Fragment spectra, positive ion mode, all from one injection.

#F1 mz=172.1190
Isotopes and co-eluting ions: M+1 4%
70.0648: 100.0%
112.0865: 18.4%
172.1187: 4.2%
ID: Likely formula C6H13N5O ([M+H]+, ion C6H14N5O+). (p = 0.87). RT 406 s. CE 35.
Peaks:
  m/z 70.0648 C4H8N+
  m/z 112.0865 C5H10N3+
  m/z 172.1187 C6H14N5O+ precursor

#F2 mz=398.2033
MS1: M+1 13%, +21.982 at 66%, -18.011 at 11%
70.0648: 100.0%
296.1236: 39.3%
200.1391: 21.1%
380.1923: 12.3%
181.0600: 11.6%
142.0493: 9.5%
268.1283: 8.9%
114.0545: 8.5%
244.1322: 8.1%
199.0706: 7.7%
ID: Mass differences fit H2O to 380.1923. RT 407 s. CE 35.

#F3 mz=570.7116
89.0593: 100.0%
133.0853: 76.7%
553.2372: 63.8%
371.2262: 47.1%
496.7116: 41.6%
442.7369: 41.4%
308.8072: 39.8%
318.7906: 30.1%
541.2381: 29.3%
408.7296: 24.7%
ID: Likely inorganic or metal-containing ion. This scan alone may not settle the call. (p = 0.78) The spectrum may be mixed. RT 407 s. CE 35.

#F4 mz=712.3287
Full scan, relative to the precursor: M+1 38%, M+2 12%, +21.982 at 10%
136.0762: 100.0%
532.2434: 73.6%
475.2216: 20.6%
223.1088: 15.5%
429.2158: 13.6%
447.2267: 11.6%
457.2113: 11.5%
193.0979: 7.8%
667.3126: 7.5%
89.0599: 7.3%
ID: Likely formula C34H45N7O10 ([M+H]+, ion C34H46N7O10+). (p = 0.86). RT 407 s. CE 35.
Chance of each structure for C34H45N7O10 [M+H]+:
  CC(C)CC(NC(=O)C1CCC(=O)N1)C(=O)NC(CO)C(=O)NC(Cc1ccc(O)cc1)C(=O)NCC(=O)NC(Cc1ccc(O)cc1)C(N)=O (in silico) (0.11)
  CCC(C)C(NC(=O)C1CCC(=O)N1)C(=O)NC(CO)C(=O)NC(Cc1ccc(O)cc1)C(=O)NCC(=O)NC(Cc1ccc(O)cc1)C(N)=O (in silico) (0.03)
  none of these (0.86)
Peaks:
  m/z 223.1088 C14H13N3+•
  m/z 429.2158 C27H29N2O3+
  m/z 447.2267 C27H31N2O4+
  m/z 457.2113 C28H29N2O4+
  m/z 475.2216 C28H31N2O5+

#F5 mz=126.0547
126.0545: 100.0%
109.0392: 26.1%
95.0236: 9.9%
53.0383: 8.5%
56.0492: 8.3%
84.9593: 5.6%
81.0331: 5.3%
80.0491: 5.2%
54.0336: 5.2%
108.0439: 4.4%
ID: Likely formula C6H7NO2 ([M+H]+, ion C6H8NO2+). This scan alone may not settle the call. (p = 0.89) The spectrum may be mixed. RT 407 s. CE 35.
Peaks:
  m/z 53.0383 C4H5+
  m/z 54.0336 C3H4N+
  m/z 56.0492 C3H6N+
  m/z 80.0491 C5H6N+
  m/z 81.0331 C5H5O+
  m/z 108.0439 C6H6NO+
  m/z 126.0545 C6H8NO2+ precursor

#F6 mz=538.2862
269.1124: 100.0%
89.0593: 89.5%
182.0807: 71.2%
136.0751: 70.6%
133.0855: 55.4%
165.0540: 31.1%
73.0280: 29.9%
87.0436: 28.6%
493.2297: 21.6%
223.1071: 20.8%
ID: Likely formula C25H36N4O8 ([M+NH4]+, ion C25H40N5O8+). (p = 0.82) The spectrum may be mixed. RT 410 s. CE 35.
Peaks:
  m/z 73.0280 C3H5O2+
  m/z 87.0436 C4H7O2+
  m/z 89.0593 C4H9O2+
  m/z 133.0855 C6H13O3+
  m/z 136.0751 C8H10NO+
  m/z 165.0540 C9H9O3+
  m/z 182.0807 C9H12NO3+
  m/z 223.1071 C11H15N2O3+
  m/z 269.1124 C12H17N2O5+

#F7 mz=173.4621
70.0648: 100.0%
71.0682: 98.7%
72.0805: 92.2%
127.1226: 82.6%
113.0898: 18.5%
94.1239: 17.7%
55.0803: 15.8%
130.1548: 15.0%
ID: Unassigned. The spectrum may be mixed. RT 411 s. CE 35.

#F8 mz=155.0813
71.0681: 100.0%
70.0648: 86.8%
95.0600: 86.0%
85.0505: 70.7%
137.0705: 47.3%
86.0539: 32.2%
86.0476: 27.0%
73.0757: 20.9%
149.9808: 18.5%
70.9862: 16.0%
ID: Likely formula C7H10N2O2 ([M+H]+, ion C7H11N2O2+). (p = 0.83) The spectrum may be mixed. RT 412 s. CE 35.
Peaks:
  m/z 70.0648 C4H8N+
  m/z 73.0757 C3H9N2+
  m/z 95.0600 C5H7N2+
  m/z 137.0705 C7H9N2O+

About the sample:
Sample origin: Homo sapiens
Acquired on: Obitrap ID-X Tribrid
Study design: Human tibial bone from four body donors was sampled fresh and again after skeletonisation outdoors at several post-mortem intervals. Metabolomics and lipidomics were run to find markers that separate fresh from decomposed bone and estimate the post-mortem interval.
Time: 2-10 days (fresh, pre-placement)
Decomposition stage: Fresh
Material: tibial bone
Method: HILIC, positive ESI, metabolomics
Clinical group: deceased body donor
Dataset: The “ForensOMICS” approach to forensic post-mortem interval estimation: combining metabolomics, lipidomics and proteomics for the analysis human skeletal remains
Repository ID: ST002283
